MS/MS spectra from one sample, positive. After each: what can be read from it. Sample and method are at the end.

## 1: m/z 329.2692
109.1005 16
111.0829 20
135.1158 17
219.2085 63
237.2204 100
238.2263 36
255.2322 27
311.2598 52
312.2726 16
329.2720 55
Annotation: Probably MG 16:1, C19H36O4, as [M+H]+. Confidence 0.73. It comes off at 6.8 min.
Annotated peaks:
- m/z 109.1005 C8H13+
- m/z 135.1158 C10H15+ loss of C9H22O4
- m/z 219.2085 C16H27+ loss of C3H10O4
- m/z 237.2204 C16H29O+ loss of C3H8O3
- m/z 255.2322 C16H31O2+ loss of C3H6O2
- m/z 311.2598 C19H35O3+ loss of H2O
- m/z 329.2720 C19H37O4+ precursor

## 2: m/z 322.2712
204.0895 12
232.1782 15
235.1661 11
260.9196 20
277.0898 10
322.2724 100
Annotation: Ion formula probably C20H36NO2+. A better scan would help confirm this. It comes off at 6.8 min.

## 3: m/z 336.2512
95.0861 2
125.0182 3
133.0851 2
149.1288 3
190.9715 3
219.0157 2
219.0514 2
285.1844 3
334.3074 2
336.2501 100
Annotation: Composition C18H35NNaO3+; not identified further. This ion alone may not settle the call. It comes off at 6.8 min.

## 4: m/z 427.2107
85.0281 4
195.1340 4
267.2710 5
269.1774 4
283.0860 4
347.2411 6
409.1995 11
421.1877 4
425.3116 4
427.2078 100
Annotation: Mass differences fit H2O to 409.1995, HPO3 to 347.2411. It comes off at 6.9 min.

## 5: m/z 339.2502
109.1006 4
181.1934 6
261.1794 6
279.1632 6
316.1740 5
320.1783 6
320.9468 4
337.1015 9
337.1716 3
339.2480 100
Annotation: Composition C18H36NaO4+; not identified further. This ion alone may not settle the call. It comes off at 6.9 min.

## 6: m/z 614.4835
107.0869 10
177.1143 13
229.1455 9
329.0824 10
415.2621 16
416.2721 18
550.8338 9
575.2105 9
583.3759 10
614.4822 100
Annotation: Ion formula probably C31H68NO10+. This ion alone may not settle the call. It comes off at 6.9 min.

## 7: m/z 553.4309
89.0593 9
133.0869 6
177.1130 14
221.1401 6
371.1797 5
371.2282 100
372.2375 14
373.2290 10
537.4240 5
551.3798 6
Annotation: Ion formula probably C29H61O9+. Confidence 0.59. It comes off at 6.9 min.
Annotated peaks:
- m/z 89.0593 C4H9O2+
- m/z 133.0869 C6H13O3+
- m/z 177.1130 C8H17O4+
- m/z 221.1401 C10H21O5+
- m/z 371.2282 C16H35O9+ loss of C13H26

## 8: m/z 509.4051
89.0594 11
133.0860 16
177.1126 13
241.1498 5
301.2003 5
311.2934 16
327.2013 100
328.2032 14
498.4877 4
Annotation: Ion formula probably C27H57O8+. This ion alone may not settle the call. Confidence 0.88. It comes off at 6.9 min.
Annotated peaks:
- m/z 327.2013 C14H31O8+ loss of C13H26

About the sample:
Organism or sample type: Homo sapiens
Mass spectrometer: maXis
Study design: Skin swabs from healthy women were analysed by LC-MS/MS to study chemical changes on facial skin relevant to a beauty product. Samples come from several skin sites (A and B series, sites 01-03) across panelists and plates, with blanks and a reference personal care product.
Material: facial skin swab
Method: C18 reverse phase, ESI positive, maXis
Clinical group: healthy
Extract: ethanol-water 1:1
Dataset: Shiseido skin samples
